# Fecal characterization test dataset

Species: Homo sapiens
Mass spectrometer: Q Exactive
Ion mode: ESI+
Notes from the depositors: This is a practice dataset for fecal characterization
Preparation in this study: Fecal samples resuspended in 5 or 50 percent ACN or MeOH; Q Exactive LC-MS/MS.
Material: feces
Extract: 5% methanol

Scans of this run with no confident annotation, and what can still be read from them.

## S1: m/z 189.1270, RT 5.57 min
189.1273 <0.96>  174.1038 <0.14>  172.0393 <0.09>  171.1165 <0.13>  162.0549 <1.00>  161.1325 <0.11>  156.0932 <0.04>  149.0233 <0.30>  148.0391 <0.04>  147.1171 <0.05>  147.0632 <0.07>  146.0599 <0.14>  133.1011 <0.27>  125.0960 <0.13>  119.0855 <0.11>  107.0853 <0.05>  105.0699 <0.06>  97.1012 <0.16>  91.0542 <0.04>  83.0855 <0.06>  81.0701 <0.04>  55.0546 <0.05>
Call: Ion formula C13H17O+; adduct and structure open.

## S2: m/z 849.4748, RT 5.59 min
785.5345 <0.07>  696.1431 <0.08>  679.4208 <0.07>  480.2523 <0.21>(C32H34NO3+)  356.2334 <0.07>(C21H30N3O2+)  315.1696 <0.29>(C18H23N2O3+)  299.1381 <0.07>(C17H19N2O3+)  288.1779 <0.08>  287.1747 <1.00>(C17H23N2O2+)  280.3156 <0.06>  271.1445 <0.21>(C16H19N2O2+)  259.1810 <0.24>(C16H23N2O+)  243.1492 <0.29>(C15H19N2O+)  120.0805 <0.06>(C8H10N+)  116.0706 <0.23>(C5H10NO2+)  86.0963 <0.44>(C5H12N+)
Call: Tentative composition C45H65N6O10+. Estimated probability 0.53.

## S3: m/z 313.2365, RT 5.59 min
295.2455 <0.35>  294.2421 <1.00>  292.2269 <0.13>  277.2159 <0.31>(C18H29O2+ (loss of 2 H2O))  189.1121 <0.31>(C9H17O4+)  185.1324 <0.10>  171.1168 <0.11>(C13H15+)  161.1311 <0.09>  135.1162 <0.23>(C10H15+)  125.0961 <0.29>(C8H13O+)  121.1012 <0.12>(C9H13+)  119.0854 <0.46>(C9H11+)  111.0804 <0.15>(C7H11O+)  109.1011 <0.30>(C8H13+)  107.0855 <0.34>(C8H11+)  105.0700 <0.11>(C8H9+)  99.0804 <0.10>(C6H11O+)  97.1011 <0.16>(C7H13+)  95.0856 <0.36>(C7H11+)  93.0699 <0.31>(C7H9+)  84.9598 <0.09>  83.0856 <0.29>(C6H11+)  81.0701 <0.49>(C6H9+)  79.0543 <0.11>(C6H7+)  71.0857 <0.11>(C5H11+)  69.0700 <0.24>(C5H9+)  67.0547 <0.36>(C5H7+)  55.0547 <0.25>(C4H7+)
Call: Likely formula C18H32O4 ([M+H]+, ion C18H33O4+). Estimated probability 0.85.

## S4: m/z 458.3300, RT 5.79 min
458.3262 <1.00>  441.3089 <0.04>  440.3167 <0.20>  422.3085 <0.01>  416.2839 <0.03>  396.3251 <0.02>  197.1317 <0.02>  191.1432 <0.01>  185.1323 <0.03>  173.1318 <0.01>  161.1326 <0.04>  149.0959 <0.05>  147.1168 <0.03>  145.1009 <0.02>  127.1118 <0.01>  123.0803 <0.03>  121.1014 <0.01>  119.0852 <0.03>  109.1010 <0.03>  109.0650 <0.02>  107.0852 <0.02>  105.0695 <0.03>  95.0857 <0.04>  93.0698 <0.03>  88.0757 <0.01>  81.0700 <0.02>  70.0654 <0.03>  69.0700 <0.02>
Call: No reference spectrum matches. No confident formula. Losses from the precursor: C3H6 to 416.2839. Low-mass fragments fit 173.1318 C13H17+, 161.1326 C12H17+, 149.0959 C10H13O+, 147.1168 C11H15+, 145.1009 C11H13+, 127.1118 C8H15O+, 123.0803 C8H11O+, 121.1014 C9H13+, 119.0852 C9H11+, 109.1010 C8H13+, 109.0650 C7H9O+, 107.0852 C8H11+, 105.0695 C8H9+, 95.0857 C7H11+, 93.0698 C7H9+, 88.0757 C4H10NO+, 81.0700 C6H9+, 70.0654 C4H8N+, 69.0700 C5H9+.

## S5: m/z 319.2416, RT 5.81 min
319.2432 <1.00>(precursor)  301.2175 <0.07>  263.1797 <0.10>(C20H23+ (loss of C4H8))  237.1648 <0.09>  225.1649 <0.08>  223.1483 <0.32>(C17H19+ (loss of C7H12))  211.1479 <0.22>(C16H19+)  209.1323 <0.17>(C16H17+)  199.1493 <0.07>  195.1182 <0.07>  185.1320 <0.13>(C14H17+)  177.1274 <0.12>  171.1179 <0.07>  169.1017 <0.07>(C13H13+)  159.1177 <0.08>(C12H15+)  157.1022 <0.07>  145.1010 <0.10>(C11H13+)  143.0859 <0.07>(C11H11+)  131.0861 <0.08>(C10H11+)  121.1012 <0.10>(C9H13+)  119.0860 <0.08>(C9H11+)  107.0855 <0.11>(C8H11+)  105.0698 <0.11>(C8H9+)  95.0856 <0.12>(C7H11+)  93.0699 <0.10>(C7H9+)  81.0701 <0.12>(C6H9+)  69.0704 <0.07>(C5H9+)  67.0545 <0.10>(C5H7+)
Call: Tentative composition C24H31+. Estimated probability 0.72.

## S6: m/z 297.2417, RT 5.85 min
279.2317 <0.94>(C18H31O2+ (loss of H2O))  261.2206 <0.38>(C18H29O+ (loss of 2 H2O))  250.9376 <0.13>  243.2106 <0.16>(C18H27+ (loss of 3 H2O))  232.9281 <0.32>  161.1323 <0.14>(C12H17+)  149.1324 <0.14>(C11H17+)  147.1169 <0.18>(C11H15+)  137.1322 <0.11>(C10H17+)  135.1166 <0.29>(C10H15+)  133.1011 <0.14>(C10H13+)  123.1167 <0.24>(C9H15+)  121.1012 <0.34>(C9H13+)  109.1012 <0.53>(C8H13+)  107.0855 <0.27>(C8H11+)  97.1012 <0.27>(C7H13+)  97.0648 <0.14>(C6H9O+)  95.0855 <0.89>(C7H11+)  93.0700 <0.33>(C7H9+)  83.0856 <0.23>(C6H11+)  81.0700 <1.00>(C6H9+)  79.0544 <0.22>(C6H7+)  71.0492 <0.07>(C4H7O+)  69.0702 <0.40>(C5H9+)  67.0546 <0.53>(C5H7+)  62.0603 <0.11>  57.0703 <0.12>(C4H9+)  55.0546 <0.15>(C4H7+)
Call: A weak lead: FA 18:1;O2, C18H34O4, [M+H-H2O]+. Estimated probability 0.55.

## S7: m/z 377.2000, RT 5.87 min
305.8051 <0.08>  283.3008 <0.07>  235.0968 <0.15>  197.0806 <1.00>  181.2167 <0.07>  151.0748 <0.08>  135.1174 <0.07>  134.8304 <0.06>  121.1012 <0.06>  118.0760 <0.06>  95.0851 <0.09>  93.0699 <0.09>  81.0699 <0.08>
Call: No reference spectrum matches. No confident formula. Low-mass fragments fit 135.1174 C10H15+, 121.1012 C9H13+, 95.0851 C7H11+, 93.0699 C7H9+, 81.0699 C6H9+.

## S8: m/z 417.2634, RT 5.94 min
399.2840 <0.11>  394.4340 <0.05>  312.2527 <0.08>  266.2471 <0.08>  255.2099 <0.07>(C19H27+)  236.1698 <0.06>  205.1214 <0.22>(C13H17O2+)  191.1066 <0.71>(C12H15O2+)  177.0904 <0.23>(C11H13O2+)  166.1706 <0.07>  151.0753 <1.00>(C9H11O2+)  145.0607 <0.85>  137.0596 <0.57>(C8H9O2+)  116.0338 <0.12>  106.0499 <0.13>  101.0590 <0.05>(C5H9O2+)  95.0854 <0.09>(C7H11+)  93.0694 <0.05>(C7H9+)  85.0284 <0.35>(C4H5O2+)  81.0700 <0.10>(C6H9+)  76.9460 <0.05>  69.0702 <0.11>(C5H9+)  60.0449 <0.04>
Call: Ion formula C25H37O5+; adduct and structure open. A better scan would help confirm this. Estimated probability 0.94.

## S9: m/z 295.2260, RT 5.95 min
295.2262 <1.00>(precursor)  278.2191 <0.07>  277.2158 <0.78>(C18H29O2+ (loss of H2O))  221.1537 <0.08>(C14H21O2+ (loss of C4H10O))  179.1432 <0.07>(C12H19O+)  161.1323 <0.06>(C12H17+)  151.1117 <0.32>(C10H15O+)  139.1116 <0.07>(C9H15O+)  137.0959 <0.12>(C9H13O+)  135.1167 <0.09>(C10H15+)  133.1012 <0.08>(C10H13+)  121.1011 <0.15>(C9H13+)  119.0855 <0.09>(C9H11+)  109.1011 <0.13>(C8H13+)  107.0855 <0.12>(C8H11+)  105.0699 <0.06>(C8H9+)  99.0804 <0.20>(C6H11O+)  97.1012 <0.07>(C7H13+)  95.0855 <0.19>(C7H11+)  95.0490 <0.14>(C6H7O+)  93.0699 <0.23>(C7H9+)  91.0542 <0.07>(C7H7+)  81.0700 <0.21>(C6H9+)  79.0543 <0.14>(C6H7+)  71.0858 <0.30>(C5H11+)  69.0702 <0.14>(C5H9+)  67.0545 <0.23>(C5H7+)  55.0547 <0.07>(C4H7+)
Call: Likely formula C18H30O3 ([M+H]+, ion C18H31O3+). Class: Fatty Acyls. Estimated probability 0.97.

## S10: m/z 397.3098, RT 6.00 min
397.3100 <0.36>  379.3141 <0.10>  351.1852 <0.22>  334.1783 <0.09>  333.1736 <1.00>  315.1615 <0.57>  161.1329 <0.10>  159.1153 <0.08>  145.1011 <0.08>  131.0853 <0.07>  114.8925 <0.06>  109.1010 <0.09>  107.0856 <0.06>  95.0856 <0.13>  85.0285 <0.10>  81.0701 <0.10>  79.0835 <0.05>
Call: Ion formula C27H41O2+; adduct and structure open. A better scan would help confirm this. Much of the strong signal is not assigned to this ion.

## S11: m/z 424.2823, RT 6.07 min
424.2809 <0.09>(precursor)  406.2705 <0.29>(C20H41NO5P+ (loss of H2O))  379.7715 <0.06>  378.4431 <0.06>  283.3140 <0.06>  270.2791 <0.44>(C17H36NO+)  253.2729 <0.08>  252.2688 <1.00>(C17H34N+)  184.0969 <0.37>(C9H14NO3+)  175.1120 <0.09>(C12H15O+)  159.1164 <0.08>(C12H15+)  157.1017 <0.06>(C12H13+)  149.0953 <0.11>(C10H13O+)  147.1167 <0.10>(C11H15+)  145.1011 <0.08>(C11H13+)  135.1165 <0.07>(C10H15+)  135.0802 <0.26>(C9H11O+)  123.1169 <0.06>(C9H15+)  95.0853 <0.21>(C7H11+)  93.0702 <0.08>(C7H9+)  83.0856 <0.08>(C6H11+)  81.0701 <0.08>(C6H9+)  71.0908 <0.05>  71.0869 <0.05>  69.0700 <0.07>(C5H9+)  68.9787 <0.06>  55.0548 <0.05>(C4H7+)
Call: Likely formula C20H42NO6P ([M+H]+, ion C20H43NO6P+). Class: Glycerophospholipids. A better scan would help confirm this. Estimated probability 0.82.

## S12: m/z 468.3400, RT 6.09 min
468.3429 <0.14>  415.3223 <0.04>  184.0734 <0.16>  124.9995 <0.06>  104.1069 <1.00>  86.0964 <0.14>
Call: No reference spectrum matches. No confident formula. Low-mass fragments fit 104.1069 C5H14NO+, 86.0964 C5H12N+. Possible markers: 104.1069 (choline).

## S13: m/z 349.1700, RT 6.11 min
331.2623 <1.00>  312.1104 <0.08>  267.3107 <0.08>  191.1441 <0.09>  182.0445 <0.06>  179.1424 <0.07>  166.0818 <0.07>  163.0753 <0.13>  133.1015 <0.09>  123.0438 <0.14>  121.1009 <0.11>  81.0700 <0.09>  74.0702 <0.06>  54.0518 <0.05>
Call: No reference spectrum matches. No confident formula. Low-mass fragments fit 133.1015 C10H13+, 123.0438 C7H7O2+, 121.1009 C9H13+, 81.0700 C6H9+.

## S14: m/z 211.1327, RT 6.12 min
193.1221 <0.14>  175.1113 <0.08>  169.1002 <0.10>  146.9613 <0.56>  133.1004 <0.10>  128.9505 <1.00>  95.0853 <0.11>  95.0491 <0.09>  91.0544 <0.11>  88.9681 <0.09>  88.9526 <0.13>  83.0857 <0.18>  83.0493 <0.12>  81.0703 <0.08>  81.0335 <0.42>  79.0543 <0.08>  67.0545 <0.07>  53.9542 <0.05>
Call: Tentative composition C12H19O3+. Much of the strong signal is not assigned to this ion.

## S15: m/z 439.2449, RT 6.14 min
439.2455 <1.00>(precursor)  233.1536 <0.13>(C15H21O2+)  231.1376 <0.06>(C15H19O2+)  213.1637 <0.03>(C16H21+)  201.1636 <0.11>(C15H21+)  189.1635 <0.04>(C14H21+)  187.1479 <0.16>(C14H19+)  185.1322 <0.10>(C14H17+)  175.1482 <0.11>(C13H19+)  173.1323 <0.10>(C13H17+)  171.1165 <0.04>(C13H15+)  161.1323 <0.13>(C12H17+)  159.1165 <0.10>(C12H15+)  149.1322 <0.05>(C11H17+)  149.0961 <0.05>(C10H13O+)  147.1169 <0.13>(C11H15+)  145.1008 <0.11>(C11H13+)  135.1170 <0.05>(C10H15+)  133.1012 <0.11>(C10H13+)  123.1166 <0.04>(C9H15+)  121.1015 <0.10>(C9H13+)  119.0856 <0.10>(C9H11+)  111.0806 <0.04>(C7H11O+)  109.1010 <0.13>(C8H13+)  107.0854 <0.06>(C8H11+)  105.0698 <0.04>(C8H9+)  95.0854 <0.11>(C7H11+)  81.0698 <0.11>(C6H9+)
Call: Tentative composition C25H36NaO5+. Estimated probability 0.53.
